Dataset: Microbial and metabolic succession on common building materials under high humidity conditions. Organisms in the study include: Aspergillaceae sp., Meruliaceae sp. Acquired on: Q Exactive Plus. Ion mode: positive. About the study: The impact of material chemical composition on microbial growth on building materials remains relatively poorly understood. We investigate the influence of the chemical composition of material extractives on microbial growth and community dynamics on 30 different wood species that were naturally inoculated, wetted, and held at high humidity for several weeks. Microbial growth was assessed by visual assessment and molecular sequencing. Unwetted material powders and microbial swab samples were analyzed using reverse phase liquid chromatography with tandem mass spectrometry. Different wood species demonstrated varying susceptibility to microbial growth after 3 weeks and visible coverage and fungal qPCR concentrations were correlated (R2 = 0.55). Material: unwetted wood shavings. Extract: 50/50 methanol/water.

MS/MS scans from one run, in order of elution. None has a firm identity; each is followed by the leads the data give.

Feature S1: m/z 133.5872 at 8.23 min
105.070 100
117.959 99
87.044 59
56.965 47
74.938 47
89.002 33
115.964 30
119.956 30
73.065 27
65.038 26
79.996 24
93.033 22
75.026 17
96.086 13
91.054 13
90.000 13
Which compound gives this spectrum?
Unknown.

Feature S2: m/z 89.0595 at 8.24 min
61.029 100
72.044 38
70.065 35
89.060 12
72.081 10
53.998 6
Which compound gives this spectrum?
Losses from the precursor: C2H4 to 61.029. Fragments with one fitting formula: 61.029 C2H5O2+.

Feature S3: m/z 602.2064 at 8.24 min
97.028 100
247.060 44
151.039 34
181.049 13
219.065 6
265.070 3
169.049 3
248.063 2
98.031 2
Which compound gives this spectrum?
[M+NH4]+ of C26H32O15; a weak lead is COc1cc(OC2OC(CO)C(O)C(O)C2OC2OCC(O)(COC(=O)c3ccc(O)c(OC)c3)C2O)ccc1O or something close to it. Likely class: Tannins.
Peaks:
  m/z 247.060 C13H11O5+
  m/z 219.065 C12H11O4+
  m/z 181.049 C9H9O4+
  m/z 151.039 C8H7O3+
  m/z 97.028 C5H5O2+
Candidates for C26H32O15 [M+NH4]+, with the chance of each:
  COc1cc(OC2OC(CO)C(O)C(O)C2OC2OCC(O)(COC(=O)c3ccc(O)c(OC)c3)C2O)ccc1O 21%
  COc1cc(C(=O)OCC2(O)COC(OC3C(Oc4ccc(O)cc4OC)OC(CO)C(O)C3O)C2O)ccc1O 14%
  COc1cc(OC2OC(COC3OCC(O)(COC(=O)c4ccc(O)c(OC)c4)C3O)C(O)C(O)C2O)ccc1O 4%
  none of these 61%

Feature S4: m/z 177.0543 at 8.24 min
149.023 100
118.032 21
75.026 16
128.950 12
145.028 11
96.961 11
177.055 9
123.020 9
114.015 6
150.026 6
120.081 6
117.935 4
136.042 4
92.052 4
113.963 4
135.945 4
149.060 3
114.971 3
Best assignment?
Likely Monoethyl phthalate, CCOC(=O)c1ccccc1C(=O)O or a close isomer (C10H10O4, [M+H-H2O]+).
Peaks:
  m/z 177.055 C10H9O3+ precursor
  m/z 149.023 C8H5O3+
  m/z 145.028 C9H5O2+
Candidates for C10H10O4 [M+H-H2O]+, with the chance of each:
  Monoethyl phthalate, CCOC(=O)c1ccccc1C(=O)O 49%
  none of these 51%

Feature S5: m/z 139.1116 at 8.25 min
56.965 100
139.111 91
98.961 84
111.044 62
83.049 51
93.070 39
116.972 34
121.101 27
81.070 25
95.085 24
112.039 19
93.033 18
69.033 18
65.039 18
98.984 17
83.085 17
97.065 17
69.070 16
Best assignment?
Ion formula C9H15O+; adduct and structure open.

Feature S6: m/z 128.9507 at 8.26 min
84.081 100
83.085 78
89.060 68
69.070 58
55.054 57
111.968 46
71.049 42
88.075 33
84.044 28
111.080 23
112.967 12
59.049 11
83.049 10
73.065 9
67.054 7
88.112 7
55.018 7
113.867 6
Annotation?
No annotation.

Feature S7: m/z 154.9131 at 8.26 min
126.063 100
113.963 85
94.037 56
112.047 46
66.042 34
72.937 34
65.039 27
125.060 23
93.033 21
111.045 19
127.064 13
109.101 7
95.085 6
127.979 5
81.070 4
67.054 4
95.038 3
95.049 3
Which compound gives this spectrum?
Not annotated.

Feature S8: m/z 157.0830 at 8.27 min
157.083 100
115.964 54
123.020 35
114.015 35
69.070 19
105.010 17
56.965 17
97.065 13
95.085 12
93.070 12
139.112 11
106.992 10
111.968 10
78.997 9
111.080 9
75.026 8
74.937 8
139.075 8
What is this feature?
Tentative composition C6H14NaO3+. This spectrum alone may not be enough to confirm it. Some main peaks are unassigned, so the spectrum may be mixed.

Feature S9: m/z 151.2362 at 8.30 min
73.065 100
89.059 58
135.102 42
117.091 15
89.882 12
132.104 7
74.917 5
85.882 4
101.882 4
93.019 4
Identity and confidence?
Unknown.

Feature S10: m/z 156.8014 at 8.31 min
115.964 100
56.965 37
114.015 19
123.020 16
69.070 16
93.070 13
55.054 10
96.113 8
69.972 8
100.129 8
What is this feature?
Unknown.

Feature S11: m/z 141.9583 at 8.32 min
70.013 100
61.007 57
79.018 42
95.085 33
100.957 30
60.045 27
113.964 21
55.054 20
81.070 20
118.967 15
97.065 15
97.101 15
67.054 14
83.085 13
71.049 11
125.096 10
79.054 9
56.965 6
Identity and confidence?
Probably not a sample metabolite as such: iron adduct ion, FeC3H4NO2+. This scan alone may not settle the call.

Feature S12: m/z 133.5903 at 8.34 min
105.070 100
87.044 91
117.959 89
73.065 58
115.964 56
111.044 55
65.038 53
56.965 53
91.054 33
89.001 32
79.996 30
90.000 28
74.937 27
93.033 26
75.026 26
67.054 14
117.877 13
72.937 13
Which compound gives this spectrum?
Unknown.

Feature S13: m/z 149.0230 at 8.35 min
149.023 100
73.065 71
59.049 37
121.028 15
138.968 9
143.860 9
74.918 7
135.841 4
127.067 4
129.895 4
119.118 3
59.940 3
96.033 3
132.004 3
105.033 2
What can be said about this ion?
Tentative composition C8H5O3+. May be an in-source fragment.

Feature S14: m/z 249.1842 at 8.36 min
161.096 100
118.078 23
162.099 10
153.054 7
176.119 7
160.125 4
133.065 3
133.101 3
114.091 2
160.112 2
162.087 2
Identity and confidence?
Ion C16H25O2+, likely [M+H]+ of C16H24O2; structure open.
Peaks:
  m/z 161.096 C11H13O+
  m/z 118.078 C9H10+•

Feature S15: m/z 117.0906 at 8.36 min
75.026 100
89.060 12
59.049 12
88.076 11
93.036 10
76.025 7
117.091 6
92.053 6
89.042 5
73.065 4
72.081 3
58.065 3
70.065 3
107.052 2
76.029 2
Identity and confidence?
Ion formula C6H13O2+; adduct and structure open. May be an in-source fragment. Some main peaks are unassigned, so the spectrum may be mixed.

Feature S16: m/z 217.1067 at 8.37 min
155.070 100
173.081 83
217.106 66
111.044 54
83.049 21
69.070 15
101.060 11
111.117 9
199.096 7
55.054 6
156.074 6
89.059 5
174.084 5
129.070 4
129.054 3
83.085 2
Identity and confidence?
Tentatively Lactone G (AA-DEG), O=C1CCCCC(=O)OCCOCCO1 (C10H16O5, [M+H]+).
Peaks:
  m/z 217.106 C10H17O5+ precursor
  m/z 199.096 C10H15O4+
  m/z 173.081 C8H13O4+
  m/z 155.070 C8H11O3+
  m/z 111.117 C8H15+
  m/z 111.044 C6H7O2+
  m/z 101.060 C5H9O2+
  m/z 89.059 C4H9O2+
  m/z 83.049 C5H7O+
  m/z 69.070 C5H9+
  m/z 55.054 C4H7+
Candidates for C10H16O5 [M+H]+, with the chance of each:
  Lactone G (AA-DEG), O=C1CCCCC(=O)OCCOCCO1 62%
  none of these 38%

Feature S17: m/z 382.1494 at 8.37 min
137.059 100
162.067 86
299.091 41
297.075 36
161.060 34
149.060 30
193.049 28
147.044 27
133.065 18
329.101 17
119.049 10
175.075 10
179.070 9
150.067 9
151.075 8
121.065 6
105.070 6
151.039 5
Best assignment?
Tentatively guaiacylglycerol-beta-vanillic acid ether, COc1cc(C(O)C(CO)Oc2ccc(C(=O)O)cc2OC)ccc1O (C18H20O8, [M+NH4]+).
Peaks:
  m/z 329.101 C18H17O6+
  m/z 299.091 C17H15O5+
  m/z 297.075 C17H13O5+
  m/z 193.049 C10H9O4+
  m/z 179.070 C10H11O3+
  m/z 175.075 C11H11O2+
  m/z 162.067 C10H10O2+•
  m/z 161.060 C10H9O2+
  m/z 151.075 C9H11O2+
  m/z 151.039 C8H7O3+
  m/z 149.060 C9H9O2+
  m/z 147.044 C9H7O2+
  m/z 137.059 C8H9O2+
  m/z 133.065 C9H9O+
  m/z 121.065 C8H9O+
  m/z 119.049 C8H7O+
  m/z 105.070 C8H9+
Candidates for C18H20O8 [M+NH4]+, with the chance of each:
  guaiacylglycerol-beta-vanillic acid ether, COc1cc(C(O)C(CO)Oc2ccc(C(=O)O)cc2OC)ccc1O 52%
  COc1cc(C(=O)O)ccc1Oc1ccc(C(O)C(O)CO)cc1OC 7%
  none of these 41%

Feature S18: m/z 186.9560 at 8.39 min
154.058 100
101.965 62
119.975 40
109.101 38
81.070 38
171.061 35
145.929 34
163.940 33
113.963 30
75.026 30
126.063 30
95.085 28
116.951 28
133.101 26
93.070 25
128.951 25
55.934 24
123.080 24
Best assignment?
Likely inorganic or metal-containing ion. This scan alone may not settle the call.

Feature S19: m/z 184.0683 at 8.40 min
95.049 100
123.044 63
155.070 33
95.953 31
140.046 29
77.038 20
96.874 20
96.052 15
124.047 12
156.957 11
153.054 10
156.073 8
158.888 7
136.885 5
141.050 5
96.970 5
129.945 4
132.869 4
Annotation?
Likely Syringaldehyde, COc1cc(C=O)cc(OC)c1O (C9H10O4, [M+H]+). Likely class: Phenols. What was isolated is the M+1 isotope of that ion.

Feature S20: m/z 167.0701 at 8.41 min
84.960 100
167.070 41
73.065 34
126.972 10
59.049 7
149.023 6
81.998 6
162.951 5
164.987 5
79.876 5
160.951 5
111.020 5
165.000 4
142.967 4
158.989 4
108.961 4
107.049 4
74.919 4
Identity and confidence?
Ion C9H11O3+, likely [M+H]+ of C9H10O3; structure open. Some main peaks are unassigned, so the spectrum may be mixed.

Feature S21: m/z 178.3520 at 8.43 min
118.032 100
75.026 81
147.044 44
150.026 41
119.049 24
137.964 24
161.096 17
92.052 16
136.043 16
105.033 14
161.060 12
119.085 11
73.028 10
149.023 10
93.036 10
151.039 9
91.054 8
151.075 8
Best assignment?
Unknown.

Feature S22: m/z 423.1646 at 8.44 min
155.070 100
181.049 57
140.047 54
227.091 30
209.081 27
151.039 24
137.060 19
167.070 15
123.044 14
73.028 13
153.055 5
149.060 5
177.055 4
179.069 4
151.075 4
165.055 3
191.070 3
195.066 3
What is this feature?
Ion C21H27O9+, likely [M+H]+ of C21H26O9; structure open.
Peaks:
  m/z 227.091 C11H15O5+
  m/z 209.081 C11H13O4+
  m/z 181.049 C9H9O4+
  m/z 177.055 C10H9O3+
  m/z 167.070 C9H11O3+
  m/z 155.070 C8H11O3+
  m/z 153.055 C8H9O3+
  m/z 151.039 C8H7O3+
  m/z 149.060 C9H9O2+
  m/z 140.047 C7H8O3+•
  m/z 137.060 C8H9O2+
  m/z 123.044 C7H7O2+
  m/z 73.028 C3H5O2+
Candidates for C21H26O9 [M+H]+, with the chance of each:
  COc1cc(C(O)C(CO)Oc2c(OC)cc(C(=O)CCO)cc2OC)ccc1O 34%
  none of these 66%

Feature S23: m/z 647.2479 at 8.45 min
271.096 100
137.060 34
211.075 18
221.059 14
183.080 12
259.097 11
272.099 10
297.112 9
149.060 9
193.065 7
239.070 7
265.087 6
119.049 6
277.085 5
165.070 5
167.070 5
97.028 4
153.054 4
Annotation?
Ranked ion formulas (unconfirmed): C36H39O11+, score 0.22.

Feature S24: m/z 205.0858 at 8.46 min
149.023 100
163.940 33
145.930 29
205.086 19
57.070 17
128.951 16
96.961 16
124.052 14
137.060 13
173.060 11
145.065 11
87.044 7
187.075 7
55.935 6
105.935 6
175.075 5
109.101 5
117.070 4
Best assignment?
Tentatively Monobutyl phthalate, CCCCOC(=O)c1ccccc1C(=O)O (C12H14O4, [M+H-H2O]+). Likely class: Benzene and substituted derivatives.
Peaks:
  m/z 205.086 C12H13O3+ precursor
  m/z 187.075 C12H11O2+
  m/z 175.075 C11H11O2+
  m/z 173.060 C11H9O2+
  m/z 149.023 C8H5O3+
  m/z 145.065 C10H9O+
  m/z 137.060 C8H9O2+
  m/z 124.052 C7H8O2+•
  m/z 117.070 C9H9+
  m/z 87.044 C4H7O2+
  m/z 57.070 C4H9+
Candidates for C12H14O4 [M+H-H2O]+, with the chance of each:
  Monobutyl phthalate, CCCCOC(=O)c1ccccc1C(=O)O 58%
  none of these 42%

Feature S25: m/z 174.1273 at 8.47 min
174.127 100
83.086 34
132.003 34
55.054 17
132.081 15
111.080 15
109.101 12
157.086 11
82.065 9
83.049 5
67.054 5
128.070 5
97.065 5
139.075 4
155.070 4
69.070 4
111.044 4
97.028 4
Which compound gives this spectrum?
Ion formula C12H16N+; adduct and structure open. This scan alone may not settle the call.
Peaks:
  m/z 174.127 C12H16N+ precursor
  m/z 132.081 C9H10N+
  m/z 109.101 C8H13+
  m/z 83.086 C6H11+
  m/z 82.065 C5H8N+
  m/z 69.070 C5H9+
  m/z 67.054 C5H7+
  m/z 55.054 C4H7+
